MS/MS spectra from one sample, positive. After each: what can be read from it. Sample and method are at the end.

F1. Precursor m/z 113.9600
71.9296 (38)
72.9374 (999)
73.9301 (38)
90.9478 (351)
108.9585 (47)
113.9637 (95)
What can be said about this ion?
Reads as inorganic or metal-containing ion. Eluted at 539 s.

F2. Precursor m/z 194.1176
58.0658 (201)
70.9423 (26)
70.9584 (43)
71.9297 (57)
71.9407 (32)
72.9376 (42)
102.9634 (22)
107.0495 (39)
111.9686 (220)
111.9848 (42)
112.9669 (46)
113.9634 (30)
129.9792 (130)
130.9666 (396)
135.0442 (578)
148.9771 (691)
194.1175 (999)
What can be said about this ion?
Tentative composition C11H16NO2+. Eluted at 540 s.

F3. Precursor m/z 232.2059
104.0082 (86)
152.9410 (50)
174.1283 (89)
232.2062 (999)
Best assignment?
C16H26N+; most likely C16H25N as [M+H]+. No structure assigned. Eluted at 541 s.

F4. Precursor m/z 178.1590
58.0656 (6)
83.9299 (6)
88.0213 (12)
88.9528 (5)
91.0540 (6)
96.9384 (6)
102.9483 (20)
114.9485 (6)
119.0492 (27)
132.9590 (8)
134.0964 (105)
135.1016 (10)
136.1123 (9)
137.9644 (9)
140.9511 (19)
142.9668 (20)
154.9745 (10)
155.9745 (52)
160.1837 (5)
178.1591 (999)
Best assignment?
Tentative composition C12H20N+. Eluted at 541 s.

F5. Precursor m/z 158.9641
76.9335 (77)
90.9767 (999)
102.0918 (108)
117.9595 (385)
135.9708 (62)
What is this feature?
Reads as inorganic or metal-containing ion. Eluted at 541 s.

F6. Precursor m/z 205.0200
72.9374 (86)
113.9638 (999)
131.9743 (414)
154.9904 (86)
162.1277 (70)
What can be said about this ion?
Reads as inorganic or metal-containing ion. Eluted at 542 s.

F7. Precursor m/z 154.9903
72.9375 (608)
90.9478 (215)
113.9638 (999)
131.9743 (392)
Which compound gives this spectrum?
Reads as inorganic or metal-containing ion. Eluted at 542 s.

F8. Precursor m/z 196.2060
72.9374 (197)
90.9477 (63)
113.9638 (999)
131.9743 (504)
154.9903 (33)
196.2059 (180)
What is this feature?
Reads as inorganic or metal-containing ion. Eluted at 542 s.

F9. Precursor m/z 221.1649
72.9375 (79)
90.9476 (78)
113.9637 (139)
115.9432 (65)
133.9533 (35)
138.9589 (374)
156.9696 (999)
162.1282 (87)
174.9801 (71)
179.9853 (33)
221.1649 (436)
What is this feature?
Reads as inorganic or metal-containing ion. Eluted at 543 s.

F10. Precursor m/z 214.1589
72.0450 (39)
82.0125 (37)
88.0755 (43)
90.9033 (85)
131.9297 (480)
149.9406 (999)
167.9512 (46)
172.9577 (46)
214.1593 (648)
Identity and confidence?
Reads as inorganic or metal-containing ion. Eluted at 543 s.

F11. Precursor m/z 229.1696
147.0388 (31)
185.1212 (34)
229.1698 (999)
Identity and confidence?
Tentative composition C15H21N2+. This scan alone may not settle the call. Eluted at 544 s.

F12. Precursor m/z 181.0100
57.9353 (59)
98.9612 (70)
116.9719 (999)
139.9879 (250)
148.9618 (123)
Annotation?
Reads as inorganic or metal-containing ion. Eluted at 549 s.

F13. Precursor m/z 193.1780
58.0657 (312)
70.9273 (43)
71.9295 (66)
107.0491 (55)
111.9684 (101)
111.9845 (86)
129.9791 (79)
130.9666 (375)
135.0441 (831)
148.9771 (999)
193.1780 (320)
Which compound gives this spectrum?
Tentative composition C13H22N+. The selected precursor is its M+1 isotope peak. Eluted at 550 s.

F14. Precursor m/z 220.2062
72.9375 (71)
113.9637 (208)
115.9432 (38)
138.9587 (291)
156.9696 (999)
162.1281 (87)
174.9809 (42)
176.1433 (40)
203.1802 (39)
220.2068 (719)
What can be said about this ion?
Reads as inorganic or metal-containing ion. Eluted at 551 s.

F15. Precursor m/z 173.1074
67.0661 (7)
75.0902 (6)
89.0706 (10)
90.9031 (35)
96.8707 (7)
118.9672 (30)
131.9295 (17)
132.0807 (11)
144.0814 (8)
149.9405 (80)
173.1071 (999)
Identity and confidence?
Reads as inorganic or metal-containing ion. Eluted at 553 s.

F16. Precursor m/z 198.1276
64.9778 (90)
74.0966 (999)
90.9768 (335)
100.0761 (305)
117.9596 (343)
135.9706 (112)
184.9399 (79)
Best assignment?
Tentative composition C14H16N+. This scan alone may not settle the call. Some main peaks are unassigned, so the spectrum may be mixed. Eluted at 556 s.

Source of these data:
Organism or sample type: Rattus
Acquired on: Q Exactive
Preparation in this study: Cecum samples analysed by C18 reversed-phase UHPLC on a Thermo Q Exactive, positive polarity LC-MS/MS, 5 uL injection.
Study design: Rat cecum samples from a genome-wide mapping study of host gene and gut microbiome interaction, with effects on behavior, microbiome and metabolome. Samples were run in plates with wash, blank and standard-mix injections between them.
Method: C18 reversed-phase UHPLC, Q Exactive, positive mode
Material: cecum
Project: SEED - Rat Cecum
Tags: SEED, CMI, rat, cecum
